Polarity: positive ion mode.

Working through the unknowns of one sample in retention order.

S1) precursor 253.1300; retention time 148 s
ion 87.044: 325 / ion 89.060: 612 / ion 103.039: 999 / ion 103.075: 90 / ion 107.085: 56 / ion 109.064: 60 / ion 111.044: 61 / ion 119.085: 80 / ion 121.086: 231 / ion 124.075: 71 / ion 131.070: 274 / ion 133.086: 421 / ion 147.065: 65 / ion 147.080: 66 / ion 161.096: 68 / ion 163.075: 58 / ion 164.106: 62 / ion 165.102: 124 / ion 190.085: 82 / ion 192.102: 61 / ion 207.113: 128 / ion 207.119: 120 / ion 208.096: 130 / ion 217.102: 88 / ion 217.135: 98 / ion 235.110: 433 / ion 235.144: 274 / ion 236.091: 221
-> Low-mass fragments fit 165.102 C9H13N2O+, 131.070 C6H11O3+, 124.075 C7H10NO+, 119.085 C9H11+, 109.064 C7H9O+, 107.085 C8H11+, 103.075 C5H11O2+, 103.039 C4H7O3+, 89.060 C4H9O2+, 87.044 C4H7O2+. Commonly read as 89.060 (polyethylene glycol unit), though other structures fit.

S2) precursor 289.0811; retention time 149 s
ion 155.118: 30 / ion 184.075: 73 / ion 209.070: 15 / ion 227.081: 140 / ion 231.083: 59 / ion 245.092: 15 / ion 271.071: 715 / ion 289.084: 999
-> Neutral losses: H2O to 271.071. Candidate ion formulas, none certain: C14H13N2O5+, score 0.82; C10H19NaO6P+, score 0.17. The first would be C14H12N2O5 as [M+H]+. Assuming C14H13N2O5+: peaks explained: 271.071 C14H11N2O4+, 227.081 C13H11N2O2+, 184.075 C12H10NO+.

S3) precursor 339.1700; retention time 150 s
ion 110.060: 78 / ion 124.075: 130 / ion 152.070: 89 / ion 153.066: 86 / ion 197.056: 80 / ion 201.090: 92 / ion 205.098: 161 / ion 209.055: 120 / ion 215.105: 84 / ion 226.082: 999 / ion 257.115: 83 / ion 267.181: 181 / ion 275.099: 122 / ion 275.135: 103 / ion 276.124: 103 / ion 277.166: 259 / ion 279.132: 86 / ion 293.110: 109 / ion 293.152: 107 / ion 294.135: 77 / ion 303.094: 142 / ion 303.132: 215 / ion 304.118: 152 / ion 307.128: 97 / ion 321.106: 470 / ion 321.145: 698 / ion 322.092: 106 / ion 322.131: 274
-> Low-mass fragments fit 153.066 C7H9N2O2+, 152.070 C8H10NO2+, 124.075 C7H10NO+, 110.060 C6H8NO+.

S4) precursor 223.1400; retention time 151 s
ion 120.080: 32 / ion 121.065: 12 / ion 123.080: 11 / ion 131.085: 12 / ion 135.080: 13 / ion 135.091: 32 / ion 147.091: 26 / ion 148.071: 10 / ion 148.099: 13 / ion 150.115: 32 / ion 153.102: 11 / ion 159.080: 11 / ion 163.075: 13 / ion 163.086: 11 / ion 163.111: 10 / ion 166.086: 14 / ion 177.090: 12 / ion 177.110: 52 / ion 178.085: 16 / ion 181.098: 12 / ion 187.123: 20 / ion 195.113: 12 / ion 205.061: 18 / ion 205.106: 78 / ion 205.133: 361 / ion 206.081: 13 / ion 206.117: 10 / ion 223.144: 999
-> Unassigned.

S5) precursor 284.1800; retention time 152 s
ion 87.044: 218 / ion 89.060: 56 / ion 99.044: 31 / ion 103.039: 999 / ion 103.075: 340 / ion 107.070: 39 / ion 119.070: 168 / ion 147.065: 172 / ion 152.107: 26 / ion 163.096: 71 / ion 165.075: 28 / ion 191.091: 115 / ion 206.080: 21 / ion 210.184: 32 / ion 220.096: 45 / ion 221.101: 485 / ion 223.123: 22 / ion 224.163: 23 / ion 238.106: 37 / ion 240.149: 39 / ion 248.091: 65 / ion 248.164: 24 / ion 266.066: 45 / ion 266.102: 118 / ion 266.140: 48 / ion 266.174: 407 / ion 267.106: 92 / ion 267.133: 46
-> Low-mass fragments fit 163.096 C7H15O4+, 119.070 C5H11O3+, 103.075 C5H11O2+, 89.060 C4H9O2+.

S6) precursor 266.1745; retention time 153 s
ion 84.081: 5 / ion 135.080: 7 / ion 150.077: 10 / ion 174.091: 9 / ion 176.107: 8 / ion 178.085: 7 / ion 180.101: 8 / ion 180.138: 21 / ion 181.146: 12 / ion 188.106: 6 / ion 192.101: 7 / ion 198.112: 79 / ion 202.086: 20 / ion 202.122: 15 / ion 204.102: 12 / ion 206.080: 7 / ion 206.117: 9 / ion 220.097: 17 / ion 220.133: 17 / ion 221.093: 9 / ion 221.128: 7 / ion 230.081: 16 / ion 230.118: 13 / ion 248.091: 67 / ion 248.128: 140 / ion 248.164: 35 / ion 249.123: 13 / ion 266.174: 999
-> The ion is C15H24NO3+. A better scan would help confirm this.

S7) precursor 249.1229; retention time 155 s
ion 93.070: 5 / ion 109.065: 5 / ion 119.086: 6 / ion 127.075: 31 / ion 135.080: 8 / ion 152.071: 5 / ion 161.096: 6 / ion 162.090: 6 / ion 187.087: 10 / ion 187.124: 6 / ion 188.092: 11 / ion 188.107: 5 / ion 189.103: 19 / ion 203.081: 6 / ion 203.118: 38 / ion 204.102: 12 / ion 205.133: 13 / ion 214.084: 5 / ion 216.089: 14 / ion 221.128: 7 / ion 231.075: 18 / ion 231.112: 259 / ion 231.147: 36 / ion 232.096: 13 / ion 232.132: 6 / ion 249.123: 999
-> Ion C13H17N2O3+, likely [M+H]+ of C13H16N2O3; structure open.
Peak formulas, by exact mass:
- 249.123: C13H17N2O3+ precursor
- 232.096: C13H14NO3+ (NH3 lost)
- 231.112: C13H15N2O2+ (H2O lost)
- 205.133: C12H17N2O+ (CO2 lost)
- 204.102: C12H14NO2+ (CH3NO lost)
- 189.103: C11H13N2O+ (C2H4O2 lost)
- 127.075: C7H11O2+ (C6H6N2O lost)
Candidates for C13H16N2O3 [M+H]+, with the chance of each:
- CC1=C(N2CC2)C(=O)C(CCO)=C(N2CC2)C1=O (0.07)
- Cc1c(CO)c2c(n1C)C(=O)C=C(N(C)C)C2=O (0.07)
- other (0.86)

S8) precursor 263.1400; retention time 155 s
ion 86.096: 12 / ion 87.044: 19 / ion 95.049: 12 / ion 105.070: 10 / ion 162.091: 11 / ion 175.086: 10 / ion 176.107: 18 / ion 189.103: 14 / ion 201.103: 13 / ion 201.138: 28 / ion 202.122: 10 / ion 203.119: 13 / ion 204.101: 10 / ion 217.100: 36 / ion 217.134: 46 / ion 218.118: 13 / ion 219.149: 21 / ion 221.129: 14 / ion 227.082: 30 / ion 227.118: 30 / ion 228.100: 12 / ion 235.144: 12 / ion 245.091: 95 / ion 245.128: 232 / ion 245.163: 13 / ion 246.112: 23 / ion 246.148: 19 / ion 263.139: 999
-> Ion formula probably C14H19N2O3+.
Peak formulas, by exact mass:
- 263.139: C14H19N2O3+ precursor
- 246.112: C14H16NO3+ (NH3 lost)
- 245.128: C14H17N2O2+ (H2O lost)
- 235.144: C13H19N2O2+ (CO lost)
- 227.118: C14H15N2O+ (2 H2O lost)
- 221.129: C12H17N2O2+ (C2H2O lost)
- 219.149: C13H19N2O+ (CO2 lost)
- 218.118: C13H16NO2+ (CH3NO lost)
- 204.101: C12H14NO2+ (C2H5NO lost)
- 202.122: C13H16NO+ (CH3NO2 lost)
- 201.138: C13H17N2+ (CH2O3 lost)
- 176.107: C11H14NO+ (C3H5NO2 lost)
- 175.086: C10H11N2O+ (C4H8O2 lost)
- 162.091: C10H12NO+ (C4H7NO2 lost)
- 105.070: C8H9+ (C6H10N2O3 lost)
- 95.049: C6H7O+ (C8H12N2O2 lost)
- 87.044: C4H7O2+ (C10H12N2O lost)
- 86.096: C5H12N+ (C9H7NO3 lost)

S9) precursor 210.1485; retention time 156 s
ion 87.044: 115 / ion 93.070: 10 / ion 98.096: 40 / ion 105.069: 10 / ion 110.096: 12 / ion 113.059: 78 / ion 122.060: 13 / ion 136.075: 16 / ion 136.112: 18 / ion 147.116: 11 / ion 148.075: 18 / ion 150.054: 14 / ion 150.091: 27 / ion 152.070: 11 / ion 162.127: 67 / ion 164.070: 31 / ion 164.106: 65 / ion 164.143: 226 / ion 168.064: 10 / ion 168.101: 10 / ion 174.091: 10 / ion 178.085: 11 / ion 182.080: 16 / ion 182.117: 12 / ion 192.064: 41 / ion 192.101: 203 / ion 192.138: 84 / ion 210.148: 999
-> Ion C12H20NO2+, likely [M+H]+ of C12H19NO2; structure open.
Peak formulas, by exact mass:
- 210.148: C12H20NO2+ precursor
- 192.138: C12H18NO+ (H2O lost)
- 182.117: C10H16NO2+ (C2H4 lost)
- 164.143: C11H18N+ (CH2O2 lost)
- 164.106: C10H14NO+ (C2H6O lost)
- 162.127: C11H16N+ (CH4O2 lost)
- 152.070: C8H10NO2+ (C4H10 lost)
- 150.091: C9H12NO+ (C3H8O lost)
- 148.075: C9H10NO+ (C3H10O lost)
- 147.116: C11H15+ (CH5NO2 lost)
- 136.112: C9H14N+ (C3H6O2 lost)
- 136.075: C8H10NO+ (C4H10O lost)
- 122.060: C7H8NO+ (C5H12O lost)
- 113.059: C6H9O2+ (C6H11N lost)
- 110.096: C7H12N+ (C5H8O2 lost)
- 105.069: C8H9+ (C4H11NO2 lost)
- 98.096: C6H12N+ (C6H8O2 lost)
- 93.070: C7H9+ (C5H11NO2 lost)
- 87.044: C4H7O2+ (C8H13N lost)

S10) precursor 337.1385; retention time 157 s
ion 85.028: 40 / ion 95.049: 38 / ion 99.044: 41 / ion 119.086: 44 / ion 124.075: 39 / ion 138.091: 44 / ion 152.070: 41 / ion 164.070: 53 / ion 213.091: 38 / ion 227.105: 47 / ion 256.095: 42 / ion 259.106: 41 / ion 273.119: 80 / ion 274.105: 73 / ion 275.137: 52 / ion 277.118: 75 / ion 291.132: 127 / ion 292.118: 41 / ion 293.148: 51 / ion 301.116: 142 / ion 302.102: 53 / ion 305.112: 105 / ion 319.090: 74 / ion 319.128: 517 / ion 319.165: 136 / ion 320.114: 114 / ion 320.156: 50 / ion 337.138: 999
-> Ion C16H21N2O6+, likely [M+H]+ of C16H20N2O6; structure open.
Peak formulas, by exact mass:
- 337.138: C16H21N2O6+ precursor
- 319.128: C16H19N2O5+ (H2O lost)
- 305.112: C15H17N2O5+ (CH4O lost)
- 302.102: C16H16NO5+ (H2O + NH3 lost)
- 293.148: C15H21N2O4+ (CO2 lost)
- 292.118: C15H18NO5+ (CH3NO lost)
- 277.118: C14H17N2O4+ (C2H4O2 lost)
- 275.137: C15H19N2O3+ (CH2O3 lost)
- 273.119: C12H19NO6+•
- 213.091: C14H13O2+ (C2H8N2O4 lost)
- 164.070: C9H10NO2+ (C7H11NO4 lost)
- 152.070: C8H10NO2+ (C8H11NO4 lost)
- 138.091: C8H12NO+ (C8H9NO5 lost)
- 124.075: C7H10NO+
- 119.086: C9H11+
- 99.044: C5H7O2+
- 95.049: C6H7O+
- 85.028: C4H5O2+

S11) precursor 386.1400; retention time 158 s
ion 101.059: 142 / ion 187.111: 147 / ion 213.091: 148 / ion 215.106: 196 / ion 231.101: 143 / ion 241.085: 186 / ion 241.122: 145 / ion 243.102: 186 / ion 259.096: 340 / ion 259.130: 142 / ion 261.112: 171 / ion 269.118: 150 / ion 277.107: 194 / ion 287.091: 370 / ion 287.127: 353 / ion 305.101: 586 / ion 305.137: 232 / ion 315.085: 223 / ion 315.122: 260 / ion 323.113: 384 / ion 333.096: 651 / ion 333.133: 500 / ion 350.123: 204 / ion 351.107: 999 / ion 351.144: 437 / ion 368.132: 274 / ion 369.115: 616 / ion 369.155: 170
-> Low-mass fragments fit 101.059 C5H9O2+.

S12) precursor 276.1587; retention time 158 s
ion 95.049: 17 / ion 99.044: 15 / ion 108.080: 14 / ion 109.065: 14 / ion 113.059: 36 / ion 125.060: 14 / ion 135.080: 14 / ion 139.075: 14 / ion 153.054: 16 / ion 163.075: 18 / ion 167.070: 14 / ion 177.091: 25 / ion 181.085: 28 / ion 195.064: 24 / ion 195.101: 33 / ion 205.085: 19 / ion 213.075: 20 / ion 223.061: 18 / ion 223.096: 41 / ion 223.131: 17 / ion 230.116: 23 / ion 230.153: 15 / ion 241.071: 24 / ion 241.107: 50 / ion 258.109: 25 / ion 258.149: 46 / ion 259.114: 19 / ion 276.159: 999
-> The ion is C16H22NO3+.
Peak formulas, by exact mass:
- 276.159: C16H22NO3+ precursor
- 258.149: C16H20NO2+ (H2O lost)
- 230.153: C15H20NO+ (CH2O2 lost)
- 205.085: C12H13O3+ (C4H9N lost)
- 195.101: C11H15O3+ (C5H7N lost)
- 181.085: C10H13O3+ (C6H9N lost)
- 177.091: C11H13O2+ (C5H9NO lost)
- 167.070: C9H11O3+ (C7H11N lost)
- 163.075: C10H11O2+ (C6H11NO lost)
- 153.054: C8H9O3+ (C8H13N lost)
- 139.075: C8H11O2+ (C8H11NO lost)
- 135.080: C9H11O+ (C7H11NO2 lost)
- 125.060: C7H9O2+ (C9H13NO lost)
- 113.059: C6H9O2+ (C10H13NO lost)
- 109.065: C7H9O+ (C9H13NO2 lost)
- 108.080: C7H10N+ (C9H12O3 lost)
- 99.044: C5H7O2+ (C11H15NO lost)
- 95.049: C6H7O+ (C10H15NO2 lost)

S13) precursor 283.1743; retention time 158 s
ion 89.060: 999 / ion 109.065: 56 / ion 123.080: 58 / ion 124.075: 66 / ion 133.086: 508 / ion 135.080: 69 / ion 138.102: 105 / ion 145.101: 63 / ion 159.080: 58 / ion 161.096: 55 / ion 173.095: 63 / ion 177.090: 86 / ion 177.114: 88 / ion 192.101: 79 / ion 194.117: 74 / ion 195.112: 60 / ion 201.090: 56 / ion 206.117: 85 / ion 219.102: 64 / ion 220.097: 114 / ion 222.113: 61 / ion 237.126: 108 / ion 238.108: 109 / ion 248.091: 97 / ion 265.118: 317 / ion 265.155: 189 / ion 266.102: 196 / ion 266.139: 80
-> Low-mass fragments fit 138.102 C7H12N3+, 135.080 C9H11O+, 124.075 C7H10NO+, 123.080 C8H11O+, 109.065 C7H9O+, 89.060 C4H9O2+. Commonly read as 89.060 (polyethylene glycol unit), though other structures fit.

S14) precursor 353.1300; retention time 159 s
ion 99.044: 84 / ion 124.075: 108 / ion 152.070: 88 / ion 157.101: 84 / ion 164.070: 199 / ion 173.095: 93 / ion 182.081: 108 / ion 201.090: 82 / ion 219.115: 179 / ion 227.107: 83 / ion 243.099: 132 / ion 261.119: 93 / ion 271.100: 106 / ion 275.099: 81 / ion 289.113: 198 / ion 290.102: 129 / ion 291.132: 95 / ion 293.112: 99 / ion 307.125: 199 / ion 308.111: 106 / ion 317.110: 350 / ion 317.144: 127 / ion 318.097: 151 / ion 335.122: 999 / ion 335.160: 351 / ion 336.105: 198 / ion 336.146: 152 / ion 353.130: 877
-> Reads as metal adduct ion.

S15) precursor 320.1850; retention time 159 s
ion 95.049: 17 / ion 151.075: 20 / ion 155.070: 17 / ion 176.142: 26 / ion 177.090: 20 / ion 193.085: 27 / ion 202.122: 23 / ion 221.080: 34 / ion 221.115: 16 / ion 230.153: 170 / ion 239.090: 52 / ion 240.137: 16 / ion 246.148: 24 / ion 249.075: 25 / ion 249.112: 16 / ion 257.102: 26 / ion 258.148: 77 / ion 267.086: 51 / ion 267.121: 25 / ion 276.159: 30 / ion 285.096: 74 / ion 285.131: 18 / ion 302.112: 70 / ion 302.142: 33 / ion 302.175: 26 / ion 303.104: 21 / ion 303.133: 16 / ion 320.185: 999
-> Ion formula probably C18H26NO4+.
Peak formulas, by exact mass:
- 320.185: C18H26NO4+ precursor
- 302.175: C18H24NO3+ (H2O lost)
- 276.159: C16H22NO3+ (C2H4O lost)
- 258.148: C16H20NO2+ (C2H6O2 lost)
- 249.112: C14H17O4+ (C4H9N lost)
- 246.148: C15H20NO2+ (C3H6O2 lost)
- 240.137: C16H18NO+ (C2H8O3 lost)
- 230.153: C15H20NO+ (C3H6O3 lost)
- 221.080: C12H13O4+ (C6H13N lost)
- 202.122: C13H16NO+ (C5H10O3 lost)
- 193.085: C11H13O3+ (C7H13NO lost)
- 177.090: C11H13O2+ (C7H13NO2 lost)
- 176.142: C12H18N+ (C6H8O4 lost)
- 155.070: C8H11O3+ (C10H15NO lost)
- 151.075: C9H11O2+ (C9H15NO2 lost)
- 95.049: C6H7O+

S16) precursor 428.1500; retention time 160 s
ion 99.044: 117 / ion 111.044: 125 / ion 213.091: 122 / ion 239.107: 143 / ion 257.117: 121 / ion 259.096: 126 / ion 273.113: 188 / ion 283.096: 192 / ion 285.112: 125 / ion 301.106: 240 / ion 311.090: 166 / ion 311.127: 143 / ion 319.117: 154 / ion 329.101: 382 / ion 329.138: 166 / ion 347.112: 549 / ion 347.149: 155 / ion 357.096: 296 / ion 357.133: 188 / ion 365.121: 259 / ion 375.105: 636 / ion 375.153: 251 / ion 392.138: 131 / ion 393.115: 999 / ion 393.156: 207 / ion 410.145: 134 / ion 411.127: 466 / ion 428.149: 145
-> Low-mass fragments fit 111.044 C6H7O2+, 99.044 C5H7O2+.

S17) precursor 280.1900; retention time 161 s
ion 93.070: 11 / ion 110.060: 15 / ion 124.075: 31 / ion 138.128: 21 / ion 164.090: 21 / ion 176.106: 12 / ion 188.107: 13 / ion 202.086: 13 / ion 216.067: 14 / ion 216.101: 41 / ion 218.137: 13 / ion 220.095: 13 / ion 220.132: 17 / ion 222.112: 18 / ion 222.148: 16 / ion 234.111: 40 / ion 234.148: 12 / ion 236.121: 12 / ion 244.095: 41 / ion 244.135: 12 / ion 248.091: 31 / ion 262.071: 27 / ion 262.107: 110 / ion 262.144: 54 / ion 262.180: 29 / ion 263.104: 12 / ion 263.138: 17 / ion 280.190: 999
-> Neutral losses: H2O to 262.180, C2H6O to 234.148. Low-mass fragments fit 138.128 C9H16N+, 124.075 C7H10NO+, 110.060 C6H8NO+, 93.070 C7H9+.

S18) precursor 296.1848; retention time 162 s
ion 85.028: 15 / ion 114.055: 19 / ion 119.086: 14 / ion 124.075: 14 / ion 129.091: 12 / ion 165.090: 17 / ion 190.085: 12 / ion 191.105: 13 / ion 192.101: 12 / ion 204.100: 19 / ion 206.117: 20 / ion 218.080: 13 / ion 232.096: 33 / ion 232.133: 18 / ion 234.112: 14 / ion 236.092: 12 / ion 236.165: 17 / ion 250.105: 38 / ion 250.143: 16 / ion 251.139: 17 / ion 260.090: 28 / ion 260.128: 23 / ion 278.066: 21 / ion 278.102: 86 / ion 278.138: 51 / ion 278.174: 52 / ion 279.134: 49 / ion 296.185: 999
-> Ion formula probably C16H26NO4+. A better scan would help confirm this.

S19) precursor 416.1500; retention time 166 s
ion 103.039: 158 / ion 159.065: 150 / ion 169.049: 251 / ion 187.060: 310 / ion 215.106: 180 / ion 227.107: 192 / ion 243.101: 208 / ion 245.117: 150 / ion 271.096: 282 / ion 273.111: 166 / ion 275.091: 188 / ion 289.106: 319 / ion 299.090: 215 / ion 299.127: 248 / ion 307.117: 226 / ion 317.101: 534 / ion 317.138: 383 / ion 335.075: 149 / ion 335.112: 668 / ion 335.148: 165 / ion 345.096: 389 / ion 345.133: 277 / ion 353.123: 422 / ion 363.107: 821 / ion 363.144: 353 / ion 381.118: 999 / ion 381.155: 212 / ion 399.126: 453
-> Low-mass fragments fit 159.065 C7H11O4+, 103.039 C4H7O3+.
